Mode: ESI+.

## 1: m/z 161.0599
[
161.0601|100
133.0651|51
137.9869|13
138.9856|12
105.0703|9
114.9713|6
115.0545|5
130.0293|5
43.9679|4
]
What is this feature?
Tentative composition C10H9O2+. The call may need more than this one scan. Retention 3.5 min. CE 30.
Assigned peaks: 105.0703 = C8H9+; 115.0545 = C9H7+; 133.0651 = C9H9O+; 161.0601 = C10H9O2+ precursor

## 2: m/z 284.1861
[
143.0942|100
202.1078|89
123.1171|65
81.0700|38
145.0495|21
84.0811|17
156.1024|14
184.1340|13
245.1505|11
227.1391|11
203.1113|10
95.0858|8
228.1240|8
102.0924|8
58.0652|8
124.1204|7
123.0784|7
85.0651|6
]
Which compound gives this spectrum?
Reads as multiply charged ion. This ion alone may not settle the call. Retention 3.6 min. CE 30.

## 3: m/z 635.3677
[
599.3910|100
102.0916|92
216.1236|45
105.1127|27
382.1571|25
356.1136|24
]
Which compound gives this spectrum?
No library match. No confident formula. Neutral losses: HCl to 599.3910. By mass alone: 102.0916 C5H12NO+. Retention 3.6 min. CE 30.

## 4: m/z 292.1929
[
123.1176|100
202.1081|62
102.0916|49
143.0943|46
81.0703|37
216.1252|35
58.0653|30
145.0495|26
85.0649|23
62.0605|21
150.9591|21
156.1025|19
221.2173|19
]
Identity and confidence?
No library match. No confident formula. By mass alone: 156.1025 C8H14NO2+, 123.1176 C9H15+, 102.0916 C5H12NO+, 85.0649 C5H9O+, 81.0703 C6H9+, 62.0605 C2H8NO+, 58.0653 C3H8N+. Retention 3.6 min. CE 30.

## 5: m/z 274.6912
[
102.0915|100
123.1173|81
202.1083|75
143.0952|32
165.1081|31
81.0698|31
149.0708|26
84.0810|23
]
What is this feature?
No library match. No confident formula. The spectrum may be mixed. Retention 3.6 min. CE 30.

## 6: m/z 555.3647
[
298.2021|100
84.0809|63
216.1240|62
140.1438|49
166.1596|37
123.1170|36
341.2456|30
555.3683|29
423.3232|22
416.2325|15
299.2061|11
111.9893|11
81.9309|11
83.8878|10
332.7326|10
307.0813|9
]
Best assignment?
Ion C29H51N2O8+, likely [M+H]+ of C29H50N2O8; structure open. Retention 3.7 min. CE 30.
Assigned peaks: 84.0809 = C5H10N+; 123.1170 = C9H15+; 140.1438 = C9H18N+; 166.1596 = C11H20N+; 216.1240 = C10H18NO4+; 298.2021 = C16H28NO4+; 423.3232 = C24H43N2O4+; 555.3683 = C29H51N2O8+ precursor

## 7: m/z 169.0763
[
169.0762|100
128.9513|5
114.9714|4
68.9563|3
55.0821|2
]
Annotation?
Tentative composition C11H9N2+. Retention 3.7 min. CE 30.

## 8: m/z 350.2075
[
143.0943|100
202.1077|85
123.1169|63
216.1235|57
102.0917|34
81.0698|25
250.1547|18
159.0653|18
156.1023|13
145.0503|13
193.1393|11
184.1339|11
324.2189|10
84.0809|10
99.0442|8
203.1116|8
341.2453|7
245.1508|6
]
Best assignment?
Reads as multiply charged ion. This ion alone may not settle the call. Retention 3.7 min. CE 30.

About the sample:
Sample origin: Thermus thermophilus
Instrument: Thermo Orbitrap Exploris 120
Sample: material: sterilized milk culture; strain: isolate AR1; method: positive ion mode; group: thermophile; treatment: thermophilic isolate inoculated, 55 C for 48 hours; chromatography: Reversed phase; ACQUITY UPLC HSS T3 (150 x 2.1mm,1.8um)
Data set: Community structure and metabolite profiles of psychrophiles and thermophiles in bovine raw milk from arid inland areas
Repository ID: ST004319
